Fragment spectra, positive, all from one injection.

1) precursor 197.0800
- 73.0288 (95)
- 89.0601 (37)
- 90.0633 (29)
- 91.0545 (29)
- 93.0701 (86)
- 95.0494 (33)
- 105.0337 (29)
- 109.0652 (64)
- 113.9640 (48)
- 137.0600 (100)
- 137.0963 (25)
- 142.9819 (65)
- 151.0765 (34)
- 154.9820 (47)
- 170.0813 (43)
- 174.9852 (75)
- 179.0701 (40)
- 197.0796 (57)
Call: Tentative composition C10H13O4+. Elutes at 1.3 min.
Peak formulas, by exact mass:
73.0288 = C3H5O2+
89.0601 = C4H9O2+
91.0545 = C7H7+
93.0701 = C7H9+
95.0494 = C6H7O+
105.0337 = C7H5O+ (loss of C3H8O3)
109.0652 = C7H9O+ (loss of C3H4O3)
137.0600 = C8H9O2+ (loss of C2H4O2)
151.0765 = C9H11O2+ (loss of CH2O2)
179.0701 = C10H11O3+ (loss of H2O)
197.0796 = C10H13O4+ precursor
Possible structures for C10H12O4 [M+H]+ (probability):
Cantharidin, CC12C(=O)OC(=O)C1(C)C1CCC2O1 (0.22)
none of these (0.78)

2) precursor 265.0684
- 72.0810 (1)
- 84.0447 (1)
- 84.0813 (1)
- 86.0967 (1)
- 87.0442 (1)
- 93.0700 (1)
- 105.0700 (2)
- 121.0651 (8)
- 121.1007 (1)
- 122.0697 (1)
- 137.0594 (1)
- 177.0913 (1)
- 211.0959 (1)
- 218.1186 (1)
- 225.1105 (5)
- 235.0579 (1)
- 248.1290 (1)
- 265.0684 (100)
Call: Mass differences fit CH2O to 235.0579. Low-mass fragments fit 121.0651 C8H9O+, 105.0700 C8H9+, 93.0700 C7H9+, 87.0442 C4H7O2+, 86.0967 C5H12N+, 84.0813 C5H10N+, 84.0447 C4H6NO+, 72.0810 C4H10N+. Elutes at 1.3 min.

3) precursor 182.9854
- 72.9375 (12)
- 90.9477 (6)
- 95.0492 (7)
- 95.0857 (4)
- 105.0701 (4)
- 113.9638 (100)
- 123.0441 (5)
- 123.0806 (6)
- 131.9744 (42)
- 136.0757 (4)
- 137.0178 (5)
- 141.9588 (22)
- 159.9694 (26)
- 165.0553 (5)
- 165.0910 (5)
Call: Likely inorganic or metal-containing ion. Elutes at 1.3 min.

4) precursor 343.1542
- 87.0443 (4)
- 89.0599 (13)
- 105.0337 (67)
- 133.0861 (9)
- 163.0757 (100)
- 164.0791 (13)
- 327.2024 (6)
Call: Tentatively Di(propylene glycol) dibenzoate, CC(COCC(C)OC(=O)c1ccccc1)OC(=O)c1ccccc1 (C20H22O5, [M+H]+). Likely class: Benzene and substituted derivatives. Elutes at 1.3 min.
Peak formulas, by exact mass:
87.0443 = C4H7O2+
105.0337 = C7H5O+
163.0757 = C10H11O2+
Possible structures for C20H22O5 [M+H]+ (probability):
Di(propylene glycol) dibenzoate, CC(COCC(C)OC(=O)c1ccccc1)OC(=O)c1ccccc1 (0.60)
2-(2-benzoyloxypropoxy)propyl benzoate, CC(COC(=O)c1ccccc1)OCC(C)OC(=O)c1ccccc1 (0.11)
3-(3-benzoyloxypropoxy)propyl benzoate, O=C(OCCCOCCCOC(=O)c1ccccc1)c1ccccc1 (0.10)
2-(1-benzoyloxypropan-2-yloxy)propyl benzoate, CC(COC(=O)c1ccccc1)OC(C)COC(=O)c1ccccc1 (0.09)
none of these (0.10)

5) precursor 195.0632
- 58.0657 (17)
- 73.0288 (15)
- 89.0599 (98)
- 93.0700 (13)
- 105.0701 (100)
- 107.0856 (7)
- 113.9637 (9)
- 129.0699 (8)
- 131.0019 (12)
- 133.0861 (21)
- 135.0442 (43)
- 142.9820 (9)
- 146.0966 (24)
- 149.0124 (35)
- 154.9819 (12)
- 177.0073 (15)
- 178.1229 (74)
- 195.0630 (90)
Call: Tentative composition C8H12NaO4+. Elutes at 1.4 min.
Peak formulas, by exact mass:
73.0288 = C3H5O2+
89.0599 = C4H9O2+
93.0700 = C7H9+
135.0442 = C8H7O2+ (loss of H5NaO2)
195.0630 = C8H12NaO4+ precursor

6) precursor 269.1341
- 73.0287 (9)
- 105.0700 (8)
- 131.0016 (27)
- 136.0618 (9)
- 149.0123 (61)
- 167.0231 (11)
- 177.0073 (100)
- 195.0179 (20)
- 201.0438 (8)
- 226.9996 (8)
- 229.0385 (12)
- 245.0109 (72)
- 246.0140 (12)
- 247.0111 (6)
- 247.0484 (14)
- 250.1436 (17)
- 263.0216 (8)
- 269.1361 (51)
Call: Low-mass fragments fit 105.0700 C8H9+, 73.0287 C3H5O2+. Elutes at 1.4 min.

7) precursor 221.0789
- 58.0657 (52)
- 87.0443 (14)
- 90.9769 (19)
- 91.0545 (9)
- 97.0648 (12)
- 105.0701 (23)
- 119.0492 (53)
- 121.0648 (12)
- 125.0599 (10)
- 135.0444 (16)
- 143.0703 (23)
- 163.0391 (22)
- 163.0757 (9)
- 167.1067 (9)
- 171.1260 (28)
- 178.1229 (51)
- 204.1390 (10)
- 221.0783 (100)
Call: C10H14NaO4+; most likely C10H14O4 as [M+Na]+. No structure assigned. Elutes at 1.4 min.

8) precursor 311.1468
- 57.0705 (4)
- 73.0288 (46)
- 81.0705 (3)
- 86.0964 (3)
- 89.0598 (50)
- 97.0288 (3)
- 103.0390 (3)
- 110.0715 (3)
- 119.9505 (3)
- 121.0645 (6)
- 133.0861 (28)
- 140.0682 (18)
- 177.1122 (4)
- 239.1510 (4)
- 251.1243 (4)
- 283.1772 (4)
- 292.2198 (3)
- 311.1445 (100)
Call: Low-mass fragments fit 103.0390 C4H7O3+, 97.0288 C5H5O2+, 89.0598 C4H9O2+, 86.0964 C5H12N+, 81.0705 C6H9+, 73.0288 C3H5O2+, 57.0705 C4H9+. Possible markers: 89.0598 (polyethylene glycol unit). Elutes at 1.4 min.

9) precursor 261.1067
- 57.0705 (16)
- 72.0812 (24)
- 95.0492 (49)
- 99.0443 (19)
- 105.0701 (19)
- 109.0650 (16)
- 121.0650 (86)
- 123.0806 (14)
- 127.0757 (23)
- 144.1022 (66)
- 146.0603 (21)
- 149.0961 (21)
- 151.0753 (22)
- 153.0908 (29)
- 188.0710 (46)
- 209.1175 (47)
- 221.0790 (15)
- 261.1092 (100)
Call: Low-mass fragments fit 144.1022 C7H14NO2+, 127.0757 C7H11O2+, 105.0701 C8H9+, 72.0812 C4H10N+, 57.0705 C4H9+. Elutes at 1.4 min.

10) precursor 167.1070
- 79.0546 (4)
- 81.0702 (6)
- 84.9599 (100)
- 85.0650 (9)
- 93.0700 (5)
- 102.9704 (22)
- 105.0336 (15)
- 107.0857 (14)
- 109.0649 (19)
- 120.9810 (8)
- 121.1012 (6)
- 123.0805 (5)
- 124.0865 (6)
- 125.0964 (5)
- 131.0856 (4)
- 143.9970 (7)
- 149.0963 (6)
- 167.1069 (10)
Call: C10H15O2+; most likely C10H14O2 as [M+H]+. No structure assigned. Some main peaks are unassigned, so the spectrum may be mixed. Elutes at 1.4 min.

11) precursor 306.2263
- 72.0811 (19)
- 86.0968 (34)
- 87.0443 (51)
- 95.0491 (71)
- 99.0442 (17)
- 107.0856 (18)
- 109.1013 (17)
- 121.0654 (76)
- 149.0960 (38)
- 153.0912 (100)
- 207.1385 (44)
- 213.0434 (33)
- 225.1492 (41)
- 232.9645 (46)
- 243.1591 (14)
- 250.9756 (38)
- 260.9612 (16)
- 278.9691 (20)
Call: Tentative composition C15H32NO5+. A better scan would help confirm this. Elutes at 1.4 min.
Peak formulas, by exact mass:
87.0443 = C4H7O2+
95.0491 = C6H7O+
99.0442 = C5H7O2+
107.0856 = C8H11+
109.1013 = C8H13+
121.0654 = C8H9O+
149.0960 = C10H13O+
153.0912 = C9H13O2+
207.1385 = C13H19O2+ (loss of C2H13NO3)
225.1492 = C13H21O3+ (loss of C2H11NO2)
243.1591 = C13H23O4+ (loss of C2H9NO)

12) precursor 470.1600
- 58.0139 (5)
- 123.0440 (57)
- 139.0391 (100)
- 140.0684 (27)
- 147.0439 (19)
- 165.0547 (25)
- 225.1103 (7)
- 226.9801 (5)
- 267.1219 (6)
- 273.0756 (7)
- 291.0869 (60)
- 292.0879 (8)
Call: Ranked ion formulas (unconfirmed): C23H29NNaO6S+ (score 0.09, explains 93%). Elutes at 1.4 min.

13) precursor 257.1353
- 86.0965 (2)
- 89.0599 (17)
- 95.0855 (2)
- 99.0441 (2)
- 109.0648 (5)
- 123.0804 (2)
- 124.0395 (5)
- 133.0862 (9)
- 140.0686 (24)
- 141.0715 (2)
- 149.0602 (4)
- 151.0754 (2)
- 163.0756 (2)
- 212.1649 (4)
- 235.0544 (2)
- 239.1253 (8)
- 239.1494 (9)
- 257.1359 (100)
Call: Mass differences fit H2O to 239.1253. Low-mass fragments fit 95.0855 C7H11+, 89.0599 C4H9O2+. Possible markers: 89.0599 (polyethylene glycol unit). Elutes at 1.4 min.

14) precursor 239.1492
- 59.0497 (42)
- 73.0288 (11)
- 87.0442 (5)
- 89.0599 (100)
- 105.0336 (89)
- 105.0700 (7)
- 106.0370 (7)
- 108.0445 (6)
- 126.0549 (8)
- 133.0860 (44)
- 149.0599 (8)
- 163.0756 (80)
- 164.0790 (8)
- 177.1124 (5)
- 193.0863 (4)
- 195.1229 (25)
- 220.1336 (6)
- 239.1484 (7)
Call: Tentatively pentaethylene glycol, OCCOCCOCCOCCOCCO or a related isomer (C10H22O6, [M+H]+). Elutes at 1.4 min.
Peak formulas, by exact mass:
59.0497 = C3H7O+
73.0288 = C3H5O2+
87.0442 = C4H7O2+
89.0599 = C4H9O2+
105.0336 = C7H5O+
105.0700 = C8H9+
133.0860 = C6H13O3+
177.1124 = C8H17O4+ (loss of C2H6O2)
195.1229 = C8H19O5+ (loss of C2H4O)
239.1484 = C10H23O6+ precursor
Possible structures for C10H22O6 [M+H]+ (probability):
pentaethylene glycol, OCCOCCOCCOCCOCCO (0.26)
none of these (0.74)

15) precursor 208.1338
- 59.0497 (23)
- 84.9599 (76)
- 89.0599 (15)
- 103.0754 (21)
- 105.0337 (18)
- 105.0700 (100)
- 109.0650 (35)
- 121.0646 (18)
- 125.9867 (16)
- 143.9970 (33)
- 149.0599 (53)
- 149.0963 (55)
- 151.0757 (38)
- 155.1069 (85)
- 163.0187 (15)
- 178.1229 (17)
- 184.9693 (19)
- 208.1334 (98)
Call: Tentative composition C12H18NO2+. Elutes at 1.4 min.
Peak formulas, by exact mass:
59.0497 = C3H7O+
103.0754 = C5H11O2+
105.0337 = C7H5O+
105.0700 = C8H9+
109.0650 = C7H9O+ (loss of C5H9NO)
121.0646 = C8H9O+ (loss of C4H9NO)
149.0599 = C9H9O2+ (loss of C3H9N)
149.0963 = C10H13O+ (loss of C2H5NO)
151.0757 = C9H11O2+ (loss of C3H7N)
155.1069 = C9H15O2+ (loss of C3H3N)
178.1229 = C11H16NO+ (loss of CH2O)
208.1334 = C12H18NO2+ precursor

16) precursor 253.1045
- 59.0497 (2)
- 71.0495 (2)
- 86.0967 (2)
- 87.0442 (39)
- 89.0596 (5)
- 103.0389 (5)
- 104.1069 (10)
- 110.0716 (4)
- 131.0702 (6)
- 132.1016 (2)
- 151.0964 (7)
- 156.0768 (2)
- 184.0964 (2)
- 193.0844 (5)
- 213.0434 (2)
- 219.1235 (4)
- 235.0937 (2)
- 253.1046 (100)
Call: C11H18NaO5+; most likely C11H18O5 as [M+Na]+. No structure assigned. Elutes at 1.4 min.
Peak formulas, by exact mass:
59.0497 = C3H7O+
71.0495 = C4H7O+
87.0442 = C4H7O2+
89.0596 = C4H9O2+
103.0389 = C4H7O3+
131.0702 = C6H11O3+
151.0964 = C6H15O4+
193.0844 = C9H14NaO3+ (loss of C2H4O2)
235.0937 = C11H16NaO4+ (loss of H2O)
253.1046 = C11H18NaO5+ precursor

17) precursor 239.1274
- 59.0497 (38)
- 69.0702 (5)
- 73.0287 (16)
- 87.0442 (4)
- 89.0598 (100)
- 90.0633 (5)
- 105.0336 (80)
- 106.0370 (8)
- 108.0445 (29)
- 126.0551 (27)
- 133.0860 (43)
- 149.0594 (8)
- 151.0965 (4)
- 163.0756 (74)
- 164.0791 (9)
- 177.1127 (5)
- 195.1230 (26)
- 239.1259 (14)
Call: C13H19O4+; most likely C13H18O4 as [M+H]+. No structure assigned. A better scan would help confirm this. Elutes at 1.5 min.
Peak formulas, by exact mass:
59.0497 = C3H7O+
69.0702 = C5H9+
73.0287 = C3H5O2+
87.0442 = C4H7O2+
89.0598 = C4H9O2+
105.0336 = C7H5O+
133.0860 = C6H13O3+
149.0594 = C9H9O2+ (loss of C4H10O2)
151.0965 = C6H15O4+ (loss of C7H4)
163.0756 = C10H11O2+ (loss of C3H8O2)
239.1259 = C13H19O4+ precursor

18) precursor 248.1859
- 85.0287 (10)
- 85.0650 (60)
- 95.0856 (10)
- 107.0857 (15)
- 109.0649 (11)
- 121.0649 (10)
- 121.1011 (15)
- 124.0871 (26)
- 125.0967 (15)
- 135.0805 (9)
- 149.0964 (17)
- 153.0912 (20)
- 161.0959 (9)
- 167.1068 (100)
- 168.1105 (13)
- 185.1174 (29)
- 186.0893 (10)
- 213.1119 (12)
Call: C12H26NO4+; most likely C12H22O4 as [M+NH4]+. No structure assigned. Elutes at 1.5 min.
Peak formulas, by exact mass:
85.0287 = C4H5O2+
85.0650 = C5H9O+
95.0856 = C7H11+
107.0857 = C8H11+
109.0649 = C7H9O+
121.0649 = C8H9O+
121.1011 = C9H13+
125.0967 = C8H13O+
135.0805 = C9H11O+
149.0964 = C10H13O+ (loss of C2H13NO3)
153.0912 = C9H13O2+ (loss of C3H13NO2)
167.1068 = C10H15O2+ (loss of C2H11NO2)
185.1174 = C10H17O3+ (loss of C2H9NO)

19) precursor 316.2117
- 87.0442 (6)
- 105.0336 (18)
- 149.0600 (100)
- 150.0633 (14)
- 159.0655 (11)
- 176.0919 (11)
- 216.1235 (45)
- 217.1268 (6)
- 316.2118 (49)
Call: Tentatively COC(=O)CCC(=O)OCCN1C(C)(C)CC(O)CC1(C)C or a related isomer (C16H29NO5, [M+H]+). Elutes at 1.5 min.
Peak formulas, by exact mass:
87.0442 = C4H7O2+
105.0336 = C7H5O+
149.0600 = C9H9O2+
159.0655 = C7H11O4+
176.0919 = C7H14NO4+
216.1235 = C10H18NO4+
316.2118 = C16H30NO5+ precursor
Possible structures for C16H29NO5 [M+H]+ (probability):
COC(=O)CCC(=O)OCCN1C(C)(C)CC(O)CC1(C)C (0.41)
C=C(CC(=O)OC)OOCCN1C(C)(C)CC(O)CC1(C)C (0.07)
COC(=O)CCC(=O)OCCN1C(C)(C)CCC(O)C1(C)C (0.05)
none of these (0.47)

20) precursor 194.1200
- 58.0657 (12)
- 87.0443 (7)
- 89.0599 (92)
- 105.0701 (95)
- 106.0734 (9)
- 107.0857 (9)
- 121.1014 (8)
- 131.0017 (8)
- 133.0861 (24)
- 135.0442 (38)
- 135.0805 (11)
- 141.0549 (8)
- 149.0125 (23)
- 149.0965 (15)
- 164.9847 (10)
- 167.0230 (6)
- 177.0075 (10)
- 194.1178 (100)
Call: C11H16NO2+; most likely C11H15NO2 as [M+H]+. No structure assigned. Elutes at 1.5 min.
Peak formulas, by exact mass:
58.0657 = C3H8N+
87.0443 = C4H7O2+
105.0701 = C8H9+ (loss of C3H7NO2)
107.0857 = C8H11+ (loss of C3H5NO2)
121.1014 = C9H13+ (loss of C2H3NO2)
135.0442 = C8H7O2+ (loss of C3H9N)
135.0805 = C9H11O+ (loss of C2H5NO)
149.0965 = C10H13O+ (loss of CH3NO)
194.1178 = C11H16NO2+ precursor

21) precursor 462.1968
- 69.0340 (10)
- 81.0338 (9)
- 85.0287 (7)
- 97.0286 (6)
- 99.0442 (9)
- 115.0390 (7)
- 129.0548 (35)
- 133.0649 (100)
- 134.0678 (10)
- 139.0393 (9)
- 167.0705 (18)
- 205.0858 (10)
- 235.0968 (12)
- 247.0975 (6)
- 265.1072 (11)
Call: C20H32NO11+; most likely C20H28O11 as [M+NH4]+. No structure assigned. Elutes at 1.5 min.
Peak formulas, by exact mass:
69.0340 = C4H5O+
81.0338 = C5H5O+
85.0287 = C4H5O2+
97.0286 = C5H5O2+
99.0442 = C5H7O2+
115.0390 = C5H7O3+
129.0548 = C6H9O3+
133.0649 = C9H9O+
139.0393 = C7H7O3+
167.0705 = C9H11O3+
205.0858 = C12H13O3+
235.0968 = C13H15O4+
247.0975 = C14H15O4+
265.1072 = C14H17O5+

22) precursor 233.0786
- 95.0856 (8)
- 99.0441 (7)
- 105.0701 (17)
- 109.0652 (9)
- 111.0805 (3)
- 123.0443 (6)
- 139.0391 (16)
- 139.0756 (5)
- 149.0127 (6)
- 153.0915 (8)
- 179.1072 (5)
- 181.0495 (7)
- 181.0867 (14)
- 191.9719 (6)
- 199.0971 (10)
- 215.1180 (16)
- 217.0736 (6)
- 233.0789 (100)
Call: Tentative composition C11H14NaO4+. Elutes at 1.5 min.
Peak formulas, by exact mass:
95.0856 = C7H11+
99.0441 = C5H7O2+
105.0701 = C8H9+
109.0652 = C7H9O+
111.0805 = C7H11O+
123.0443 = C7H7O2+
139.0391 = C7H7O3+ (loss of C4H7NaO)
139.0756 = C8H11O2+ (loss of C3H3NaO2)
153.0915 = C9H13O2+ (loss of C2HNaO2)
181.0495 = C9H9O4+ (loss of C2H5Na)
181.0867 = C10H13O3+ (loss of CHNaO)
233.0789 = C11H14NaO4+ precursor
Possible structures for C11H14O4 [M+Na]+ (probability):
2-methoxy-3-(4-methoxyphenyl)propanoic acid, COc1ccc(CC(OC)C(=O)O)cc1 (0.08)
2-methoxyethyl 4-methoxybenzoate, COCCOC(=O)c1ccc(OC)cc1 (0.06)
Cc1ccc(OCCOC(=O)CO)cc1 (in silico) (0.04)
none of these (0.82)

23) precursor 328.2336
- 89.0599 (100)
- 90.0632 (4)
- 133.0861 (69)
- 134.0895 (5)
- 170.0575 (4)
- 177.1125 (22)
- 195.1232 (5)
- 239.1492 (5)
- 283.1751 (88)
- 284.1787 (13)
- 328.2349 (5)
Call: Tentatively CCOCCOCCOCCOCCOCCOCCO (C14H30O7, [M+NH4]+). Likely class: Organooxygen compounds. Elutes at 1.5 min.
Peak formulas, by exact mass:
89.0599 = C4H9O2+
133.0861 = C6H13O3+
177.1125 = C8H17O4+
195.1232 = C8H19O5+
239.1492 = C10H23O6+ (loss of C4H11NO)
283.1751 = C12H27O7+ (loss of C2H7N)
328.2349 = C14H34NO7+ precursor
Possible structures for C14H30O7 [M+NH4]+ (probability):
CCOCCOCCOCCOCCOCCOCCO (0.62)
none of these (0.38)

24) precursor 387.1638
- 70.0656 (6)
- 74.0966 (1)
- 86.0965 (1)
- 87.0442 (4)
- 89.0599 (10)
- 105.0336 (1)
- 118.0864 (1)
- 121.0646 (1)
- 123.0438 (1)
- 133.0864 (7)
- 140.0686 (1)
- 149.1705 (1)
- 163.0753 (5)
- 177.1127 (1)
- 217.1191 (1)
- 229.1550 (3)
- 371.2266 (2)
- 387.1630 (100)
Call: Low-mass fragments fit 133.0864 C6H13O3+, 118.0864 C5H12NO2+, 89.0599 C4H9O2+, 87.0442 C4H7O2+, 86.0965 C5H12N+, 74.0966 C4H12N+, 70.0656 C4H8N+. Possible markers: 133.0864 (polyethylene glycol unit), 89.0599 (polyethylene glycol unit), 70.0656 (proline immonium). Elutes at 1.6 min.

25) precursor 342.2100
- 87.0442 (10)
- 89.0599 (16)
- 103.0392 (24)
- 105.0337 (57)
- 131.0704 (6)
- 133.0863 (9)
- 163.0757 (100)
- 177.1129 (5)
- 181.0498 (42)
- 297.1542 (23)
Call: C14H32NO8+; most likely C14H28O8 as [M+NH4]+. No structure assigned. Elutes at 1.6 min.
Peak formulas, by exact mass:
87.0442 = C4H7O2+
89.0599 = C4H9O2+
103.0392 = C4H7O3+
105.0337 = C7H5O+
131.0704 = C6H11O3+
133.0863 = C6H13O3+
163.0757 = C10H11O2+
177.1129 = C8H17O4+
181.0498 = C9H9O4+
297.1542 = C12H25O8+ (loss of C2H7N)
Possible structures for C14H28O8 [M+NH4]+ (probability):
CCOC(=O)COCCOCCOCCOCCOCCO (0.12)
none of these (0.88)

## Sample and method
Species: Homo sapiens
Acquired on: Q Exactive
Study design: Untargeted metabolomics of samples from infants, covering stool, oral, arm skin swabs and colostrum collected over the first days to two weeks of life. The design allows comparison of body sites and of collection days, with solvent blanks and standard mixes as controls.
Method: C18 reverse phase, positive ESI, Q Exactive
Extract: ethanol-water (9:1)
Time: day 6
Material: feces
